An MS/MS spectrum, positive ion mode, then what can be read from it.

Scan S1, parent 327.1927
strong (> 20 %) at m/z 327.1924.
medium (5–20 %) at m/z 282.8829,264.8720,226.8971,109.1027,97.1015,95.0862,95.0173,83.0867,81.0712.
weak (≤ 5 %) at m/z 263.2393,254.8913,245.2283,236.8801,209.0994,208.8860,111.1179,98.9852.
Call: The ion is C19H28NaO3+. Another ion of the same compound would help confirm this. RT = 5.3 min

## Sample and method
Source: Homo sapiens
Acquired on: Q Exactive
Preparation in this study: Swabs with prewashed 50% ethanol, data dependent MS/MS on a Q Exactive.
Material: skin or object surface swab
Extract: 50% ethanol swab
Title: MS Group 4 Person 4.1 through 4.4
